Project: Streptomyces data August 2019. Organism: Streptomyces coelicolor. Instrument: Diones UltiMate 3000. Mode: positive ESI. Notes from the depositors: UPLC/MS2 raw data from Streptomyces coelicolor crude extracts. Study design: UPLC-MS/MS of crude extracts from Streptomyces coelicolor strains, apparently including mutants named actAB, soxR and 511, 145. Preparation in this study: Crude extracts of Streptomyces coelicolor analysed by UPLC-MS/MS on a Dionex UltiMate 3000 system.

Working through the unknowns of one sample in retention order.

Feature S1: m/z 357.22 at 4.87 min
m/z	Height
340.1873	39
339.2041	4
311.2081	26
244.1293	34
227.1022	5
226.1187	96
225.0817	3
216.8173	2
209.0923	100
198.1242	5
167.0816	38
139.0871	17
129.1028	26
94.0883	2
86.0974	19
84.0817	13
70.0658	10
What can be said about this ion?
Low-mass fragments fit 86.0974 C5H12N+, 84.0817 C5H10N+, 70.0658 C4H8N+. Often a marker: 86.0974 (leucine or isoleucine immonium); isomers are possible. No confident formula. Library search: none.

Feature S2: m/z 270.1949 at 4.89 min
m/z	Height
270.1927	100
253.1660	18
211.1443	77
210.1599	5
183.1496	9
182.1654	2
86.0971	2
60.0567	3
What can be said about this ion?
No confident formula. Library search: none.

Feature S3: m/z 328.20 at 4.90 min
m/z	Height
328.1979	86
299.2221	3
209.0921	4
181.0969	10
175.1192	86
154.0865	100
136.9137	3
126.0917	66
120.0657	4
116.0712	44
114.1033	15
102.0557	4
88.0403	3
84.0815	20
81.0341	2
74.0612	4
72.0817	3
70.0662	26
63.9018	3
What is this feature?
Low-mass fragments fit 116.0712 C5H10NO2+, 84.0815 C5H10N+, 70.0662 C4H8N+. Often a marker: 84.0815 (lysine or pipecolate immonium), 70.0662 (proline immonium); isomers are possible. No confident formula. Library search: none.

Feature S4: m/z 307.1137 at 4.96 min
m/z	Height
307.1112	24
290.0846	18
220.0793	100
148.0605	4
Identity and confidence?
No confident formula. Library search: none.

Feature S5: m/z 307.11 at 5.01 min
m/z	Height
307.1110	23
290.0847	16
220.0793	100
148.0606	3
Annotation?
No confident formula. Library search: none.

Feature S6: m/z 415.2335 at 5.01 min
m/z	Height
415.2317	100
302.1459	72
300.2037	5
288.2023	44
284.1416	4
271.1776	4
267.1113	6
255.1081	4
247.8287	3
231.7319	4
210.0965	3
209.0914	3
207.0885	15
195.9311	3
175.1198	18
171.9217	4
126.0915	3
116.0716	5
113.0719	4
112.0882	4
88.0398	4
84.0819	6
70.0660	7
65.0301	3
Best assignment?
Low-mass fragments fit 116.0716 C5H10NO2+, 113.0719 C5H9N2O+, 88.0398 C3H6NO2+, 84.0819 C5H10N+, 70.0660 C4H8N+. No confident formula. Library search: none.

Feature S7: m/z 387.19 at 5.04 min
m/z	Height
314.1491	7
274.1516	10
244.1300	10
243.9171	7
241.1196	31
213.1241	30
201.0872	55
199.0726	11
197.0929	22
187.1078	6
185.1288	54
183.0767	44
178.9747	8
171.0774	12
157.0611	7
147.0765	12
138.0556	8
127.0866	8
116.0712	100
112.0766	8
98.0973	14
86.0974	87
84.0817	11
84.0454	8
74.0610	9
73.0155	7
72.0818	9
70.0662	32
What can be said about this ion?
Low-mass fragments fit 116.0712 C5H10NO2+, 98.0973 C6H12N+, 86.0974 C5H12N+, 84.0817 C5H10N+, 84.0454 C4H6NO+, 74.0610 C3H8NO+, 72.0818 C4H10N+, 70.0662 C4H8N+. Often a marker: 86.0974 (leucine or isoleucine immonium), 70.0662 (proline immonium); isomers are possible. No confident formula. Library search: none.

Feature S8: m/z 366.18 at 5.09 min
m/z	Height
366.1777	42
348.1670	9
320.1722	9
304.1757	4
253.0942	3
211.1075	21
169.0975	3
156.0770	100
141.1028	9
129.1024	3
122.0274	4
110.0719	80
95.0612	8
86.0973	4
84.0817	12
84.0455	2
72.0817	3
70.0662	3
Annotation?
Low-mass fragments fit 95.0612 C5H7N2+, 84.0817 C5H10N+. No confident formula. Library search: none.

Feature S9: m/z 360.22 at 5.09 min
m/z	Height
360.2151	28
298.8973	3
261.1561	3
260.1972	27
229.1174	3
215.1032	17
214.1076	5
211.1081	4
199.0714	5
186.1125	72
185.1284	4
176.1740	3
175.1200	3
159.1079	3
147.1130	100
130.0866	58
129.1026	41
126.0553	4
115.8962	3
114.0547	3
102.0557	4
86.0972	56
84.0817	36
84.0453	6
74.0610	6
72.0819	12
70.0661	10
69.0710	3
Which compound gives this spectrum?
Low-mass fragments fit 86.0972 C5H12N+, 84.0817 C5H10N+, 84.0453 C4H6NO+, 74.0610 C3H8NO+, 72.0819 C4H10N+, 70.0661 C4H8N+. Often a marker: 86.0972 (leucine or isoleucine immonium), 84.0817 (lysine or pipecolate immonium); isomers are possible. No confident formula. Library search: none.

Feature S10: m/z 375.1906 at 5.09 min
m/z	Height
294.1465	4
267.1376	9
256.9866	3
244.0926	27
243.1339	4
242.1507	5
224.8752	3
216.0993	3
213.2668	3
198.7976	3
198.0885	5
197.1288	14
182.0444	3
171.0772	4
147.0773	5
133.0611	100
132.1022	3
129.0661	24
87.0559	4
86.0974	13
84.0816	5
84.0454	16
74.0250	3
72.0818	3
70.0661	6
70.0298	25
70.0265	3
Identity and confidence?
Low-mass fragments fit 86.0974 C5H12N+, 84.0816 C5H10N+, 84.0454 C4H6NO+, 70.0661 C4H8N+, 70.0298 C3H4NO+. Often a marker: 84.0454 (glutamate or glutamine fragment); isomers are possible. No confident formula. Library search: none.

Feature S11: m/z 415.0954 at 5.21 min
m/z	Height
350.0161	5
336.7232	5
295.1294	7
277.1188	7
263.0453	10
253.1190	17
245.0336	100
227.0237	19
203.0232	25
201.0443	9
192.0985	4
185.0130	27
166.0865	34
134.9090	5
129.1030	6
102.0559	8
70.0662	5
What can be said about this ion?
Reads as metal adduct ion. Confidence 0.70.

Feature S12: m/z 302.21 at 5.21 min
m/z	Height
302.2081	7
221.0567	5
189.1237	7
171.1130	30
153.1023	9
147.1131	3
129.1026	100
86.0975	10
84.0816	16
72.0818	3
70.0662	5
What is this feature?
Low-mass fragments fit 86.0975 C5H12N+, 84.0816 C5H10N+. Often a marker: 84.0816 (lysine or pipecolate immonium); isomers are possible. No confident formula. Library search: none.

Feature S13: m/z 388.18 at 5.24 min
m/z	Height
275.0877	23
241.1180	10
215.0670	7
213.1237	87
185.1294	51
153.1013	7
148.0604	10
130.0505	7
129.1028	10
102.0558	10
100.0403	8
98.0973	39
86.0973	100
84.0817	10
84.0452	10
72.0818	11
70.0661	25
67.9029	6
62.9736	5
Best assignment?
Low-mass fragments fit 102.0558 C4H8NO2+, 100.0403 C4H6NO2+, 98.0973 C6H12N+, 86.0973 C5H12N+, 84.0817 C5H10N+, 84.0452 C4H6NO+, 72.0818 C4H10N+, 70.0661 C4H8N+. Often a marker: 86.0973 (leucine or isoleucine immonium), 70.0661 (proline immonium); isomers are possible. No confident formula. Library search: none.

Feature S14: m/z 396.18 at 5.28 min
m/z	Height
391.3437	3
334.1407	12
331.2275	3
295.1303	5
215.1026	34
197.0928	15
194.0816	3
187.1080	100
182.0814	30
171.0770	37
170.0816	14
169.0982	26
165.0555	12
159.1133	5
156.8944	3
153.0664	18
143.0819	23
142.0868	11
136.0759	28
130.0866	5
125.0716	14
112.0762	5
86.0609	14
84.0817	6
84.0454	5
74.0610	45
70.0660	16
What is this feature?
Low-mass fragments fit 86.0609 C4H8NO+, 84.0817 C5H10N+, 84.0454 C4H6NO+, 74.0610 C3H8NO+, 70.0660 C4H8N+. Often a marker: 70.0660 (proline immonium); isomers are possible. No confident formula. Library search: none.

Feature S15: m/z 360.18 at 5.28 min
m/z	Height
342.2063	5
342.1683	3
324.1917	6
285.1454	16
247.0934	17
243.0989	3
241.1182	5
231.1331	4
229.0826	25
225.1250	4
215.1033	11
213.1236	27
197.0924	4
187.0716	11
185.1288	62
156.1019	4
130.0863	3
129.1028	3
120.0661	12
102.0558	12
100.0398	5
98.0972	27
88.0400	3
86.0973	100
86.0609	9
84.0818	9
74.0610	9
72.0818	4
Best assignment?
Low-mass fragments fit 102.0558 C4H8NO2+, 98.0972 C6H12N+, 86.0973 C5H12N+, 86.0609 C4H8NO+, 84.0818 C5H10N+, 74.0610 C3H8NO+. Often a marker: 86.0973 (leucine or isoleucine immonium); isomers are possible. No confident formula. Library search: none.

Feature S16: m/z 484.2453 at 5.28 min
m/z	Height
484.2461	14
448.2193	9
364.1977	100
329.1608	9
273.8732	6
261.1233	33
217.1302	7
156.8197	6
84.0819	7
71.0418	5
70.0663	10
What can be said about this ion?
Low-mass fragments fit 84.0819 C5H10N+, 70.0663 C4H8N+. No confident formula. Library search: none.

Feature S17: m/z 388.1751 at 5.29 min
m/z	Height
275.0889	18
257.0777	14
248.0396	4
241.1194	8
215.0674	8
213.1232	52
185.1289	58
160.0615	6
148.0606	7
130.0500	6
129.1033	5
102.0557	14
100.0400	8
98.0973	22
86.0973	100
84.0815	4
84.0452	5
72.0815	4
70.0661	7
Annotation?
Low-mass fragments fit 102.0557 C4H8NO2+, 98.0973 C6H12N+, 86.0973 C5H12N+, 70.0661 C4H8N+. Often a marker: 86.0973 (leucine or isoleucine immonium); isomers are possible. No confident formula. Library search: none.

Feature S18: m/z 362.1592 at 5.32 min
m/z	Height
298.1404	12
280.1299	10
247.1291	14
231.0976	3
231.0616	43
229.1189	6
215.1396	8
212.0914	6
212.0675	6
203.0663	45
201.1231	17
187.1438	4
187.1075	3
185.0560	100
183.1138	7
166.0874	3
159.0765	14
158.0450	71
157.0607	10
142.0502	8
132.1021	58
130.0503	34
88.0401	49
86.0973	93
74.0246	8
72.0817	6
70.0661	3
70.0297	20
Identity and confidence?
Low-mass fragments fit 88.0401 C3H6NO2+, 86.0973 C5H12N+, 74.0246 C2H4NO2+, 72.0817 C4H10N+, 70.0297 C3H4NO+. Often a marker: 86.0973 (leucine or isoleucine immonium); isomers are possible. No confident formula. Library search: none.

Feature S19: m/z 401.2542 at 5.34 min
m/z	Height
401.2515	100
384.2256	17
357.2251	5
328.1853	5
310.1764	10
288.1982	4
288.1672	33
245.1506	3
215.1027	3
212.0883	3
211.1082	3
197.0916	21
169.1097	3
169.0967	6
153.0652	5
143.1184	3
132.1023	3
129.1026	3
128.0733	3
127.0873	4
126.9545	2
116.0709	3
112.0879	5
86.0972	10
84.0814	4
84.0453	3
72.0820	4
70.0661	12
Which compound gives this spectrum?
Low-mass fragments fit 116.0709 C5H10NO2+, 86.0972 C5H12N+, 84.0814 C5H10N+, 84.0453 C4H6NO+, 72.0820 C4H10N+, 70.0661 C4H8N+. Often a marker: 86.0972 (leucine or isoleucine immonium), 70.0661 (proline immonium); isomers are possible. No confident formula. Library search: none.
